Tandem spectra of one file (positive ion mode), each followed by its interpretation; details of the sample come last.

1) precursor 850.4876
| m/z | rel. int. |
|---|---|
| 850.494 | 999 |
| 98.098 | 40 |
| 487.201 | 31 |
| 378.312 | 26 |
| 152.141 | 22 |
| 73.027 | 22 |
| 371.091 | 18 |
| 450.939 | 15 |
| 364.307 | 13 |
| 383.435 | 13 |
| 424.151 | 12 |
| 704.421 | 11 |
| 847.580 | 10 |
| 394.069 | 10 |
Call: Small ions: 73.027 C3H5O2+. Observed at 1.4 min.

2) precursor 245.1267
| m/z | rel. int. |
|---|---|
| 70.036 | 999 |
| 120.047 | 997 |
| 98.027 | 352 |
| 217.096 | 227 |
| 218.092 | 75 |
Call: Ion formula probably C14H17N2O2+. A better scan would help confirm this. Observed at 1.3 min.

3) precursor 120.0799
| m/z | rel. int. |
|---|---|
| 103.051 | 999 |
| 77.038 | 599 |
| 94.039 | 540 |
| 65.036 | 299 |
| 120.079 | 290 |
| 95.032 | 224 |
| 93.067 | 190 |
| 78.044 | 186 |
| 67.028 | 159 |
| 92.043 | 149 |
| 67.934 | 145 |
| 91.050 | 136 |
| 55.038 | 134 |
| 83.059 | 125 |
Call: The ion is C8H10N+. A better scan would help confirm this. Some main peaks are unassigned, so the spectrum may be mixed. Observed at 1.4 min.

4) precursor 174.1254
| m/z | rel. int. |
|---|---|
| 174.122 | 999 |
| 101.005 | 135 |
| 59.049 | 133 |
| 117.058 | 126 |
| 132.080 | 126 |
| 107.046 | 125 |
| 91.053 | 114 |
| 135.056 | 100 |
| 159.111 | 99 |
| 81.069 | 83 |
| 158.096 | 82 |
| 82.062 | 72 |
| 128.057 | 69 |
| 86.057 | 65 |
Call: Small ions: 59.049 C3H7O+. Observed at 1.4 min.

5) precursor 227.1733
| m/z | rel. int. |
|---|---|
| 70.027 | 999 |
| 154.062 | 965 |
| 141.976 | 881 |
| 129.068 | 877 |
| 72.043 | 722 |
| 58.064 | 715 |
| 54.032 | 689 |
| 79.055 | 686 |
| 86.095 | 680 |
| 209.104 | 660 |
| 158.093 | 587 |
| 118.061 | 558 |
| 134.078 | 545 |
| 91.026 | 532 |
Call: Ion formula probably C12H23N2O2+. A better scan would help confirm this. Some main peaks are unassigned, so the spectrum may be mixed. Observed at 1.5 min.

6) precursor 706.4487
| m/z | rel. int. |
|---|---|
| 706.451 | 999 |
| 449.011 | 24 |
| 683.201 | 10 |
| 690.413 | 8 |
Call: Ion formula probably C39H64NO10+. A better scan would help confirm this. Observed at 1.5 min.

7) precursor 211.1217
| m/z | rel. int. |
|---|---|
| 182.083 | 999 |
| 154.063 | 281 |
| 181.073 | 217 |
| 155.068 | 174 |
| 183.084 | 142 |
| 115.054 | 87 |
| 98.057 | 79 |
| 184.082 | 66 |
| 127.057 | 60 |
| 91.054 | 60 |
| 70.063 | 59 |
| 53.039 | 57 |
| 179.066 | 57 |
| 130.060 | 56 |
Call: C14H15N2+; most likely C14H14N2 as [M+H]+. No structure assigned. A better scan would help confirm this. Confidence 0.85. Observed at 1.3 min.
Candidates for C14H14N2 [M+H]+, with the chance of each: 1-propyl-9H-pyrido[3,4-b]indole, CCCc1nccc2c1[nH]c1ccccc12 31%; 3-Amino-9-ethylcarbazole, CCn1c2ccccc2c2cc(N)ccc21 3%; other 66%
Peaks: m/z 53.039 C4H5+; m/z 70.063 C4H8N+; m/z 91.054 C7H7+; m/z 115.054 C9H7+ loss of C5H8N2

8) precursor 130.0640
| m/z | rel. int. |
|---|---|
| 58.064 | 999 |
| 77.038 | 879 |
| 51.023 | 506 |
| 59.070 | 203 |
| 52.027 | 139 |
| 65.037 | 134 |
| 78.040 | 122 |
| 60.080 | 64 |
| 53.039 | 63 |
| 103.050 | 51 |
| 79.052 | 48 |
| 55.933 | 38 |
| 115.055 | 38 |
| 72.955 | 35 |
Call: The ion is C9H8N+. A better scan would help confirm this. Confidence 0.97. Observed at 1.4 min.
Peaks: m/z 51.023 C4H3+ loss of C5H5N; m/z 53.039 C4H5+ loss of C5H3N; m/z 65.037 C5H5+ loss of C4H3N; m/z 77.038 C6H5+ loss of C3H3N

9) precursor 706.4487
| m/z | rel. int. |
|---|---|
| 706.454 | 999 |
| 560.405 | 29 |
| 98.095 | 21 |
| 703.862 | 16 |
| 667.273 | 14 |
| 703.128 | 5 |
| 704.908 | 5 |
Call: Ion formula probably C39H64NO10+. A better scan would help confirm this. Confidence 0.69. Observed at 1.5 min.
Candidates for C39H63NO10 [M+H]+, with the chance of each: beta-Chaconine, CC1CCC2C(C)C3C(CC4C5CC=C6CC(OC7OC(CO)C(O)C(O)C7OC7OC(C)C(O)C(O)C7O)CCC6(C)C5CCC43C)N2C1 26%; beta2-Chaconine, CC1CCC2C(C)C3C(CC4C5CC=C6CC(OC7OC(CO)C(OC8OC(C)C(O)C(O)C8O)C(O)C7O)CCC6(C)C5CCC43C)N2C1 9%; other 65%
Peaks: m/z 98.095 C6H12N+; m/z 560.405 C37H54NO3+; m/z 706.454 C39H64NO10+ (precursor)

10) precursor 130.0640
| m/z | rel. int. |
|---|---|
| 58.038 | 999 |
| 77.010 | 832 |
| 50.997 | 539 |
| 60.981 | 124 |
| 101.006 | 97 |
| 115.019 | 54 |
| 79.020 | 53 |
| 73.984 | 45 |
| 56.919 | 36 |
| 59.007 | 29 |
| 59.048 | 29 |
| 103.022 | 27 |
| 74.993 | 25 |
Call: The ion is C9H8N+. A better scan would help confirm this. Some main peaks are unassigned, so the spectrum may be mixed. Observed at 1.3 min.

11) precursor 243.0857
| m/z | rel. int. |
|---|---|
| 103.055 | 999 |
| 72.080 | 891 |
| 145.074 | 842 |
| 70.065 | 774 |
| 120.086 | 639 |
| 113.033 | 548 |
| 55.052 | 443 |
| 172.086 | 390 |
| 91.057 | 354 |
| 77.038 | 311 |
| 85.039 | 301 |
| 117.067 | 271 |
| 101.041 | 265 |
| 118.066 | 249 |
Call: [M+H]+ of C12H10N4O2; best candidate, uncertain: lumichrome, Cc1cc2nc3[nH]c(=O)[nH]c(=O)c3nc2cc1C. Observed at 1.4 min.

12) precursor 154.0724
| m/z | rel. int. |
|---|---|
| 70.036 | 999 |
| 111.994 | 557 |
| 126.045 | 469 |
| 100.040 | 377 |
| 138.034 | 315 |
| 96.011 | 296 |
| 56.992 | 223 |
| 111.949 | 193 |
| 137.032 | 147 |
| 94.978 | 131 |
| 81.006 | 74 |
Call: Ion formula probably C5H8N5O+. A better scan would help confirm this. Observed at 1.3 min.

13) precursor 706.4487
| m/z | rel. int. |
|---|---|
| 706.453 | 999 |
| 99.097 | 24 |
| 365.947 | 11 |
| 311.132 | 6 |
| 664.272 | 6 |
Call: Ion formula probably C39H64NO10+. A better scan would help confirm this. Observed at 1.5 min.

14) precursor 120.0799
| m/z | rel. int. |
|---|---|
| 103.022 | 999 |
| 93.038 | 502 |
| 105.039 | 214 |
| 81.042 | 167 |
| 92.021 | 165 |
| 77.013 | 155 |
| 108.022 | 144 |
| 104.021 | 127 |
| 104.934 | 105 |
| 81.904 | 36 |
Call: Ion formula probably C8H10N+. A better scan would help confirm this. Observed at 1.3 min.

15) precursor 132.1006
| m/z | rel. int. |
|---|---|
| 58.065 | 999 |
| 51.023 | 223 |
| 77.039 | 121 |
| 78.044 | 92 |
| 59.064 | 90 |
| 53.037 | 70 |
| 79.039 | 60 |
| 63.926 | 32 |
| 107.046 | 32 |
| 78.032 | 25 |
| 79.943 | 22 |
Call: The ion is C6H14NO2+. A better scan would help confirm this. Confidence 0.98. Observed at 1.6 min.
Peaks: m/z 51.023 C4H3+ loss of C2H11NO2; m/z 53.037 C4H5+ loss of C2H9NO2; m/z 58.065 C3H8N+ loss of C3H6O2

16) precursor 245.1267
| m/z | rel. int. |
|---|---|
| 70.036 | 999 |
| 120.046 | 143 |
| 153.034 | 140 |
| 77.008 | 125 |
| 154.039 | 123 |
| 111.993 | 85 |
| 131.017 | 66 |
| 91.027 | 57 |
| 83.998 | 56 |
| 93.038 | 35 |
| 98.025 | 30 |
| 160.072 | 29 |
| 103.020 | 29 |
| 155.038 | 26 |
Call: Ion formula probably C14H17N2O2+. A better scan would help confirm this. Some main peaks are unassigned, so the spectrum may be mixed. Observed at 1.3 min.

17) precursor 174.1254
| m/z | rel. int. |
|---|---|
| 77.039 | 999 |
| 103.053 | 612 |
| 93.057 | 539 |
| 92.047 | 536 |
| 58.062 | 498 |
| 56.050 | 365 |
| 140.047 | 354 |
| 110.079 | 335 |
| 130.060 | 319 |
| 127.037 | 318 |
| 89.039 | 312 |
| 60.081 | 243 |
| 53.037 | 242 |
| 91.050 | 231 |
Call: Ion formula probably C12H16N+. A better scan would help confirm this. Some main peaks are unassigned, so the spectrum may be mixed. Observed at 1.4 min.

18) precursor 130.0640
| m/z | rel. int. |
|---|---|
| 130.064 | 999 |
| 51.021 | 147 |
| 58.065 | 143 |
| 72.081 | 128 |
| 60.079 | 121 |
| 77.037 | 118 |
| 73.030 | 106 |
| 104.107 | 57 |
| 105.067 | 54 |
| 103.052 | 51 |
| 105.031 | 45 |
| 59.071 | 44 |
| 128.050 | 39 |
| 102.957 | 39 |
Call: Ion formula probably C9H8N+. May be an in-source fragment. Observed at 1.3 min.

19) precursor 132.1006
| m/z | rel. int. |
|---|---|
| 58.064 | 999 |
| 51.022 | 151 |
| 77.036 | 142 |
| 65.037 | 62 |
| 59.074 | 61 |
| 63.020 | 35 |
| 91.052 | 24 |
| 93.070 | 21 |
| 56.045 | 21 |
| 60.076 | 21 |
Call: C6H14NO2+; most likely C6H13NO2 as [M+H]+. No structure assigned. Confidence 0.74. Observed at 1.8 min.
Candidates, with the chance of each: Alanine betaine, CC(C(=O)[O-])[N+](C)(C)C as [M+H]+ 29%; (2-methoxy-2-oxoethyl)-trimethylazanium, COC(=O)C[N+](C)(C)C as [M]+ 7%; Beta-alanine betaine, C[N+](C)(C)CCC(=O)[O-] as [M+H]+ 4%; (3-hydroxy-2-oxopropyl)-trimethylazanium, C[N+](C)(C)CC(=O)CO as [M]+ 4%; other 56%
Peaks: m/z 51.022 C4H3+ loss of C2H11NO2; m/z 58.064 C3H8N+ loss of C3H6O2; m/z 65.037 C5H5+ loss of CH9NO2

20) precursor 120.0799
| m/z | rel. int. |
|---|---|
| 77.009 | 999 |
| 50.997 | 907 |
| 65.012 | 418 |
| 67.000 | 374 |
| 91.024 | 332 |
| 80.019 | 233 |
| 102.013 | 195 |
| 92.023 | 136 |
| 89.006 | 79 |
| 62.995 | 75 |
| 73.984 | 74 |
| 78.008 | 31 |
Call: Ion formula probably C8H10N+. A better scan would help confirm this. Some main peaks are unassigned, so the spectrum may be mixed. Observed at 1.3 min.

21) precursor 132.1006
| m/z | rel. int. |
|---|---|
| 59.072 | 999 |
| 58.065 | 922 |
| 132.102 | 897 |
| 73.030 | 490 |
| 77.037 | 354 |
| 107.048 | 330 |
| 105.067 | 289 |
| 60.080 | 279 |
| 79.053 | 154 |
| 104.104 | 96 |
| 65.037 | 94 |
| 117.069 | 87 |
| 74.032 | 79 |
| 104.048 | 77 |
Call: The ion is C6H14NO2+. A better scan would help confirm this. Confidence 0.98. Observed at 1.7 min.
Candidates, with the chance of each: (2-hydroxy-3-oxopropyl)-trimethylazanium, C[N+](C)(C)CC(O)C=O as [M]+ 17%; Beta-alanine betaine, C[N+](C)(C)CCC(=O)[O-] as [M+H]+ 13%; other 70%
Peaks: m/z 58.065 C3H8N+ loss of C3H6O2; m/z 60.080 C3H10N+ loss of C3H4O2; m/z 73.030 C3H5O2+ loss of C3H9N; m/z 79.053 C6H7+ loss of 2 H2O + NH3; m/z 132.102 C6H14NO2+ (precursor)

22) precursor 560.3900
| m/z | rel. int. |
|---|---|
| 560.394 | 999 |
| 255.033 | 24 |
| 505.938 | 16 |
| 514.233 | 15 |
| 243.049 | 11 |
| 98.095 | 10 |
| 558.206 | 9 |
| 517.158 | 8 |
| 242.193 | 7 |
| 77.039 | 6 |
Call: Ion formula probably C33H54NO6+. A better scan would help confirm this. Observed at 1.5 min.

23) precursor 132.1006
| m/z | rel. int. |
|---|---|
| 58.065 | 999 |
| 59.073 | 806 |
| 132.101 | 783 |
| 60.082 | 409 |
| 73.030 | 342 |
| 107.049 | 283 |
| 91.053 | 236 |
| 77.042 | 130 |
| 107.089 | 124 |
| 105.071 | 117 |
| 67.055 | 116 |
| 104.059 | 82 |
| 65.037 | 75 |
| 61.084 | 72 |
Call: The ion is C6H14NO2+. A better scan would help confirm this. Confidence 0.98. Observed at 1.7 min.
Candidates, with the chance of each: (2-hydroxy-3-oxopropyl)-trimethylazanium, C[N+](C)(C)CC(O)C=O as [M]+ 17%; Beta-alanine betaine, C[N+](C)(C)CCC(=O)[O-] as [M+H]+ 13%; other 70%
Peaks: m/z 58.065 C3H8N+ loss of C3H6O2; m/z 60.082 C3H10N+ loss of C3H4O2; m/z 65.037 C5H5+ loss of CH9NO2; m/z 67.055 C5H7+ loss of CH7NO2; m/z 73.030 C3H5O2+ loss of C3H9N; m/z 132.101 C6H14NO2+ (precursor)

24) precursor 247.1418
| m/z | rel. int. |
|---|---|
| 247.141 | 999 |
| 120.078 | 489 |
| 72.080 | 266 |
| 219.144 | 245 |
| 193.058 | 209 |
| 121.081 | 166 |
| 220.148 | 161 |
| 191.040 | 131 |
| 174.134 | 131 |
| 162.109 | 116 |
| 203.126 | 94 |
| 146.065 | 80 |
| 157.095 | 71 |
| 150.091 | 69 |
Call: Ion formula probably C14H19N2O2+. A better scan would help confirm this. Observed at 1.4 min.

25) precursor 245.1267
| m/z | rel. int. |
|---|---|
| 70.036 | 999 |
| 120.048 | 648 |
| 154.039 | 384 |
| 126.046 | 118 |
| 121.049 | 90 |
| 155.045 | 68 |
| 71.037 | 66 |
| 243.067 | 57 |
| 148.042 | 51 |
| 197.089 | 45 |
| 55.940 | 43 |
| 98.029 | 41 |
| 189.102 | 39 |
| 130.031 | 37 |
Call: Ion formula probably C14H17N2O2+. A better scan would help confirm this. Some main peaks are unassigned, so the spectrum may be mixed. Observed at 1.3 min.

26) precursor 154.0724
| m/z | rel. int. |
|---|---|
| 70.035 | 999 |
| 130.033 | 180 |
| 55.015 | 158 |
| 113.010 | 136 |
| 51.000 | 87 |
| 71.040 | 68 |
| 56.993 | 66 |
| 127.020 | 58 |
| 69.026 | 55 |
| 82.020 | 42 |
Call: Ion formula probably C5H8N5O+. A better scan would help confirm this. Some main peaks are unassigned, so the spectrum may be mixed. Observed at 1.3 min.

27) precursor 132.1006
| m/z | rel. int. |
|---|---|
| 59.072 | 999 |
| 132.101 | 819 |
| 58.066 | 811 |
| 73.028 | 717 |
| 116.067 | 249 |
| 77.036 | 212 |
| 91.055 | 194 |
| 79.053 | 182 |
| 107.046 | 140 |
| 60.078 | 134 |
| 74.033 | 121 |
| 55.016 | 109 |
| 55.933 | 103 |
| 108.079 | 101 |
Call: The ion is C6H14NO2+. A better scan would help confirm this. Confidence 0.98. Observed at 1.4 min.
Candidates, with the chance of each: (2-hydroxy-3-oxopropyl)-trimethylazanium, C[N+](C)(C)CC(O)C=O as [M]+ 17%; Beta-alanine betaine, C[N+](C)(C)CCC(=O)[O-] as [M+H]+ 13%; other 70%
Peaks: m/z 58.066 C3H8N+ loss of C3H6O2; m/z 73.028 C3H5O2+ loss of C3H9N; m/z 79.053 C6H7+ loss of 2 H2O + NH3; m/z 132.101 C6H14NO2+ (precursor)

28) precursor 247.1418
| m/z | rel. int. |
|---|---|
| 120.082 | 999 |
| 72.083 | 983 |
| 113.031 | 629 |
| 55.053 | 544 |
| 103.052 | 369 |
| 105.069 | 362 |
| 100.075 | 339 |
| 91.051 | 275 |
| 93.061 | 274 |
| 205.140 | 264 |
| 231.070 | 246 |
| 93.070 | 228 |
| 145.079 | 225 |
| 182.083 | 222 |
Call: Ion formula probably C14H19N2O2+. A better scan would help confirm this. Some main peaks are unassigned, so the spectrum may be mixed. Observed at 1.4 min.

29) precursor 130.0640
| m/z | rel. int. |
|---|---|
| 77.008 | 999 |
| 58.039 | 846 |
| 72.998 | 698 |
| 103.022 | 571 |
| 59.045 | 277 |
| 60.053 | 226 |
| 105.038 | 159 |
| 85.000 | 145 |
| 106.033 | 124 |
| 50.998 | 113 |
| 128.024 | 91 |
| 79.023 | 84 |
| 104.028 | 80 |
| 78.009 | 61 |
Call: Ion formula probably C9H8N+. A better scan would help confirm this. Some main peaks are unassigned, so the spectrum may be mixed. Observed at 1.3 min.

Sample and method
Sample origin: Antarctic bacteria
Instrument: Agilent QTOF
Medium: M1
Treatment: untreated control
Study: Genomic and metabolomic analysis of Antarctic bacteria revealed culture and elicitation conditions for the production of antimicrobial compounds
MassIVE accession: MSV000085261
